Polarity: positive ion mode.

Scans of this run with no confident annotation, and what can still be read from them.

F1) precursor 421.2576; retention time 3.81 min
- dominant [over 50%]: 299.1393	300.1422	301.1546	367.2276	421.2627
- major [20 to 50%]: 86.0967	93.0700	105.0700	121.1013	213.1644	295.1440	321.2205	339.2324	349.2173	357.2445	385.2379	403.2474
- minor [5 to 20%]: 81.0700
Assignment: Mass differences fit H2O to 403.2474, 2 H2O to 385.2379, 3 H2O to 367.2276. By mass alone: 121.1013 C9H13+, 105.0700 C8H9+, 93.0700 C7H9+, 86.0967 C5H12N+, 81.0700 C6H9+. Often a marker: 86.0967 (leucine or isoleucine immonium); isomers are possible. No formula scored well. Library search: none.

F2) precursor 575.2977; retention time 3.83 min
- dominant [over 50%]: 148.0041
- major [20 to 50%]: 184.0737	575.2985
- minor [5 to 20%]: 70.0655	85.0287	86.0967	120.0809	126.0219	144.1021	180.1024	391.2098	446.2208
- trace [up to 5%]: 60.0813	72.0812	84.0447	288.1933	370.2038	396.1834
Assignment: By mass alone: 120.0809 C8H10N+, 86.0967 C5H12N+, 85.0287 C4H5O2+, 70.0655 C4H8N+. No formula scored well. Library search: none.

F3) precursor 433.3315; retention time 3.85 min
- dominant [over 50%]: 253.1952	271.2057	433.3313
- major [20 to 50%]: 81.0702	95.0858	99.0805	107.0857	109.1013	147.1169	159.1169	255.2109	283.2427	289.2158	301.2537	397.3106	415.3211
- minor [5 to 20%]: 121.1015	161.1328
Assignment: Mass differences fit H2O to 415.3211, 2 H2O to 397.3106. By mass alone: 161.1328 C12H17+, 159.1169 C12H15+, 147.1169 C11H15+, 121.1015 C9H13+, 109.1013 C8H13+, 107.0857 C8H11+, 95.0858 C7H11+, 81.0702 C6H9+. No formula scored well. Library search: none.

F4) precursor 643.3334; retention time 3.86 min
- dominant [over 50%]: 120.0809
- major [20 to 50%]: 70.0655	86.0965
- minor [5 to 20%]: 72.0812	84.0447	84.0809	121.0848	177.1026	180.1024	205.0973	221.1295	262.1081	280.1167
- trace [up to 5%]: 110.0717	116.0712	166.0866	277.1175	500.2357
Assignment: Ion formula probably C33H47N4O9+. This scan alone may not settle the call.

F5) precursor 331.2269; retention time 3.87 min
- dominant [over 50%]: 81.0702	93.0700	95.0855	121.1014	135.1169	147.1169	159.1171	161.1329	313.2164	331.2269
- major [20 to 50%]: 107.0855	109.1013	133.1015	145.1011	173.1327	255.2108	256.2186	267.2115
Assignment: Mass differences fit H2O to 313.2164, CH2O2 + H2O to 267.2115. By mass alone: 161.1329 C12H17+, 159.1171 C12H15+, 147.1169 C11H15+, 135.1169 C10H15+, 121.1014 C9H13+, 95.0855 C7H11+, 93.0700 C7H9+, 81.0702 C6H9+. No formula scored well. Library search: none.

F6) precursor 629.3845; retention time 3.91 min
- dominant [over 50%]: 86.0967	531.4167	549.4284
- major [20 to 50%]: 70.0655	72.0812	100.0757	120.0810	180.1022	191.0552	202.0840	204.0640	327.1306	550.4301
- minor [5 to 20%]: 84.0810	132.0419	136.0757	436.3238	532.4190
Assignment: Ion formula probably C29H53N6O9+. This spectrum alone may not be enough to confirm it.

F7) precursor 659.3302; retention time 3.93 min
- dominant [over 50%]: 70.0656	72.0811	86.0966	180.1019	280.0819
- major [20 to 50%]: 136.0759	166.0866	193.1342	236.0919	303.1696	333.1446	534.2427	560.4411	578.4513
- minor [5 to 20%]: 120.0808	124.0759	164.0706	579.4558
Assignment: By mass alone: 120.0808 C8H10N+, 86.0966 C5H12N+, 72.0811 C4H10N+, 70.0656 C4H8N+. Often a marker: 86.0966 (leucine or isoleucine immonium), 70.0656 (proline immonium); isomers are possible. No formula scored well. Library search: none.

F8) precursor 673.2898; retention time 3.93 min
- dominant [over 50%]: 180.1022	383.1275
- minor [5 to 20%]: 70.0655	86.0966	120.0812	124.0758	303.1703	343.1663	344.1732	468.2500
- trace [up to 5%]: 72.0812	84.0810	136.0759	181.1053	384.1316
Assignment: By mass alone: 120.0812 C8H10N+, 86.0966 C5H12N+, 70.0655 C4H8N+. Often a marker: 86.0966 (leucine or isoleucine immonium); isomers are possible. No formula scored well. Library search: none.

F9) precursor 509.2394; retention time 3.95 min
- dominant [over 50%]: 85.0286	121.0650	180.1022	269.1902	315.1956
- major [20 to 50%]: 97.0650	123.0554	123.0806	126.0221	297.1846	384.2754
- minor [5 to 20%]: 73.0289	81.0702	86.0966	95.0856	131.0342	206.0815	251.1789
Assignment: By mass alone: 95.0856 C7H11+, 86.0966 C5H12N+, 85.0286 C4H5O2+, 81.0702 C6H9+, 73.0289 C3H5O2+. Often a marker: 86.0966 (leucine or isoleucine immonium); isomers are possible. No formula scored well. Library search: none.

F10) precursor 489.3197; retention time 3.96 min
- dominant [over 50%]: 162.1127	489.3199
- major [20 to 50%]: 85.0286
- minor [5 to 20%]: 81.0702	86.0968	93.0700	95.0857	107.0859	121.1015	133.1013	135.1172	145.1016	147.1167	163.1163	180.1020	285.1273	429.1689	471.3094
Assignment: Peaks explained: 471.3094 C27H44NaO5+, 121.1015 C9H13+, 107.0859 C8H11+, 95.0857 C7H11+, 85.0286 C4H5O2+, 81.0702 C6H9+. Likely formula C27H46O6 ([M+Na]+, ion C27H46NaO6+).

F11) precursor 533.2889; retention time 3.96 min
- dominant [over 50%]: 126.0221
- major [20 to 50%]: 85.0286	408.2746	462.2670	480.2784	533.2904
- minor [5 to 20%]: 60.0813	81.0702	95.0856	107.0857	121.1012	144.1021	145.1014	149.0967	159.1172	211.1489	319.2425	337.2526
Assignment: By mass alone: 159.1172 C12H15+, 149.0967 C10H13O+, 145.1014 C11H13+, 121.1012 C9H13+, 95.0856 C7H11+, 85.0286 C4H5O2+, 81.0702 C6H9+, 60.0813 C3H10N+. Often a marker: 85.0286 (the acylcarnitine marker); isomers are possible. Candidate ion formulas, none certain: C25H45N2O8S+ (100% of fragment height). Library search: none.

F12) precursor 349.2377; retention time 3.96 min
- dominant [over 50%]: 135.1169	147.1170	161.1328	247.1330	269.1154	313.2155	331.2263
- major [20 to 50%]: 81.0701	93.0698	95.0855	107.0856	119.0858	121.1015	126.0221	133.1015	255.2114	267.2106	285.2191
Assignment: Mass differences fit H2O to 331.2263, 2 H2O to 313.2155. Peaks explained: 331.2263 C21H31O3+, 313.2155 C21H29O2+, 247.1330 C15H19O3+, 135.1169 C10H15+. Likely formula C21H32O4 ([M+H]+, ion C21H33O4+). Class: Steroids and steroid derivatives.

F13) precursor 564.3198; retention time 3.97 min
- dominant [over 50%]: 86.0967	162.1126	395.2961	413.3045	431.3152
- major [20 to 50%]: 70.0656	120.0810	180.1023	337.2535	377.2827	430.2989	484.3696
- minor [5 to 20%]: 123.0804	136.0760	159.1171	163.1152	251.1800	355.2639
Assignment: Fragment formulas: 430.2989 C23H44NO4S+, 395.2961 C24H43O2S+, 355.2639 C24H35O2+, 337.2535 C24H33O+, 180.1023 C10H14NO2+, 162.1126 C7H16NO3+. Ion formula probably C27H50NO9S+. Class: Steroids and steroid derivatives.

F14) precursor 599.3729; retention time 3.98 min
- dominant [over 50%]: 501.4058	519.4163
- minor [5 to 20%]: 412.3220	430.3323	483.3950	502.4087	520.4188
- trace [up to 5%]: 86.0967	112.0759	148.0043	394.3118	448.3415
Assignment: Mass differences fit SO3 to 519.4163. Main product ions: 519.4163 C31H55N2O4+, 501.4058 C31H53N2O3+, 430.3323 C27H44NO3+, 412.3220 C27H42NO2+. Likely formula C31H54N2O7S ([M+H]+, ion C31H55N2O7S+).

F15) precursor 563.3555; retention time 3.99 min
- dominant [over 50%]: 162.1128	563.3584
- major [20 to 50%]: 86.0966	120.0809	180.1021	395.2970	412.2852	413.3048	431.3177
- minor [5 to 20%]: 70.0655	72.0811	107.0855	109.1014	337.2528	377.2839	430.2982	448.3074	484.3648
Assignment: By mass alone: 120.0809 C8H10N+, 109.1014 C8H13+, 107.0855 C8H11+, 86.0966 C5H12N+, 72.0811 C4H10N+, 70.0655 C4H8N+. Often a marker: 120.0809 (phenylalanine immonium), 86.0966 (leucine or isoleucine immonium), 70.0655 (proline immonium); isomers are possible. No formula scored well. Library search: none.

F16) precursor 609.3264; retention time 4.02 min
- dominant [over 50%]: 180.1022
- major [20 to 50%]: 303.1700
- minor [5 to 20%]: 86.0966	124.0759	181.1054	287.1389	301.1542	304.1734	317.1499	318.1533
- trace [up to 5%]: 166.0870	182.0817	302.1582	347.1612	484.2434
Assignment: Main product ions: 303.1700 C17H23N2O3+, 180.1022 C10H14NO2+. Likely formula C33H44N4O7 ([M+H]+, ion C33H45N4O7+). Class: Tetrapyrroles and derivatives.
Structure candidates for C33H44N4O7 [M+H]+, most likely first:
  CCC1=C(C)C(Cc2[nH]c(Cc3[nH]c(CC4NC(=O)C(C)=C4CCO)c(C)c3CCC(=O)O)c(CCC(=O)O)c2C)NC1=O: 0.30
  CC=C1C(=O)NC(Cc2[nH]c(Cc3[nH]c(=CC4NC(=O)C(C)C4CC)c(=CO)c3CCC(=O)O)c(CCC(=O)O)c2C)C1C: 0.04
  CCC1C(=O)NC(Cc2[nH]c(Cc3[nH]c(C=C4NC(=O)C(C)C4CC)c(C)c3CCC(=O)O)c(CCC(=O)O)c2C)C1=CO: 0.04
  other: 0.62

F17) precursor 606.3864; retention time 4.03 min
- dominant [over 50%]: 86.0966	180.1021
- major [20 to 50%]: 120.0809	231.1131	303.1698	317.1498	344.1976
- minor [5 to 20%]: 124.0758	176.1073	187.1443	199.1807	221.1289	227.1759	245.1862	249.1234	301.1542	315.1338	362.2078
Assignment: Fragments: 344.1976 C19H26N3O3+, 231.1131 C13H15N2O2+, 180.1021 C10H14NO2+, 86.0966 C5H12N+. Likely formula C31H51N5O7 ([M+H]+, ion C31H52N5O7+).

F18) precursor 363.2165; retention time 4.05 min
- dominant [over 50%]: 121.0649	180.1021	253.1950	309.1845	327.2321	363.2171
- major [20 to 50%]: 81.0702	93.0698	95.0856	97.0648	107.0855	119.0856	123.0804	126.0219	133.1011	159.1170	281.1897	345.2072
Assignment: Mass differences fit H2O to 345.2072, 3 H2O to 309.1845. By mass alone: 159.1170 C12H15+, 133.1011 C10H13+, 119.0856 C9H11+, 107.0855 C8H11+, 95.0856 C7H11+, 93.0698 C7H9+, 81.0702 C6H9+. No formula scored well. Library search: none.

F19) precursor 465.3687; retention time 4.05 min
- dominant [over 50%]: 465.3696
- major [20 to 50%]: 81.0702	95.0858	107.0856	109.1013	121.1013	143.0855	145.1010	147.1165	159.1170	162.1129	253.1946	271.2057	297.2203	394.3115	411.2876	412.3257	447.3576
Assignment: Mass differences fit H2O to 447.3576. The ion is C27H49N2O4+. Class: Steroids and steroid derivatives. This scan alone may not settle the call.

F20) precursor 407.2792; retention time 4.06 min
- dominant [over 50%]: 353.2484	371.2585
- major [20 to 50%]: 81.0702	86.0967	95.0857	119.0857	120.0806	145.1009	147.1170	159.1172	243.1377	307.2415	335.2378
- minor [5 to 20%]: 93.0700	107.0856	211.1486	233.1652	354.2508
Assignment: Mass differences fit 2 H2O to 371.2585, 3 H2O to 353.2484. By mass alone: 159.1172 C12H15+, 147.1170 C11H15+, 145.1009 C11H13+, 120.0806 C8H10N+, 119.0857 C9H11+, 95.0857 C7H11+, 86.0967 C5H12N+, 81.0702 C6H9+. Often a marker: 120.0806 (phenylalanine immonium), 86.0967 (leucine or isoleucine immonium); isomers are possible. No formula scored well. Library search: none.

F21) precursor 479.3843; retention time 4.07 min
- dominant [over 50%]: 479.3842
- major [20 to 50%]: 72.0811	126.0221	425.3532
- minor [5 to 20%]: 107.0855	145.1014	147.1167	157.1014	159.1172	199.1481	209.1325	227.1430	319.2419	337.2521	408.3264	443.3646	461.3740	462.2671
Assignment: Mass differences fit H2O to 461.3740, 2 H2O to 443.3646, 3 H2O to 425.3532. Peaks explained: 425.3532 C28H45N2O+, 72.0811 C4H10N+. [M+H]+ of C28H50N2O4; probably Putrescine-CA, CC(CCC(=O)NCCCCN)C1CCC2C3C(O)CC4CC(O)CCC4(C)C3CC(O)C12C or a near isomer. Class: Steroids and steroid derivatives.
Structure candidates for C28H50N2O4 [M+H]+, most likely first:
  Putrescine-CA, CC(CCC(=O)NCCCCN)C1CCC2C3C(O)CC4CC(O)CCC4(C)C3CC(O)C12C: 0.15
  CC(CCC(=O)NCCCCN)C1CCC2C3C(O)C(O)C4CC(O)CCC4(C)C3CCC12C (in silico): 0.07
  other: 0.78

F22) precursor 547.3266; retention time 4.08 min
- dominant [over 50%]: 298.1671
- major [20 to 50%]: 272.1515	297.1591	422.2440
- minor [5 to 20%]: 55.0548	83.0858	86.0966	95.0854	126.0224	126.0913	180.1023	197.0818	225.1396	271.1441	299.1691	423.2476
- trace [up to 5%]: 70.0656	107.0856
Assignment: By mass alone: 95.0854 C7H11+, 86.0966 C5H12N+, 83.0858 C6H11+, 55.0548 C4H7+. No formula scored well. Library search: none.

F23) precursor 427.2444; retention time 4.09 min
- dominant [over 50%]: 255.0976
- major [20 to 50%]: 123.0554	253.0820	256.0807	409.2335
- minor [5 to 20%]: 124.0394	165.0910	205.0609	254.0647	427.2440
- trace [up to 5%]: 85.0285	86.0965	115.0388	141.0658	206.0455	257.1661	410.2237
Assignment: Mass differences fit H2O to 409.2335. Candidate ion formulas, none certain: C21H35N2O7+ (94% of fragment height). If right, neutral C21H34N2O7, [M+H]+. Assuming C21H35N2O7+: fragments: 255.0976 C11H15N2O5+, 253.0820 C11H13N2O5+, 123.0554 C6H7N2O+. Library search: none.

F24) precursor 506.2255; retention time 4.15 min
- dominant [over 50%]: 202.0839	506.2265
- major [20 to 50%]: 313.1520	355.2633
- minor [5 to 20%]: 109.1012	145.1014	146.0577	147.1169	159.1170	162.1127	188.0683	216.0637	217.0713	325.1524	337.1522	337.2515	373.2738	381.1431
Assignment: Likely formula C26H33N3O6 ([M+Na]+, ion C26H33N3NaO6+). This scan alone may not settle the call.

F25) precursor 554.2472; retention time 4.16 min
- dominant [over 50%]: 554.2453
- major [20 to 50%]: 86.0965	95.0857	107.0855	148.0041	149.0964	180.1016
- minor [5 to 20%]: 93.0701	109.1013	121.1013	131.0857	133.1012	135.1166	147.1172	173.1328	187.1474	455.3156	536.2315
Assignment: Ion formula probably C27H37N3NaO8+. This ion alone may not settle the call.
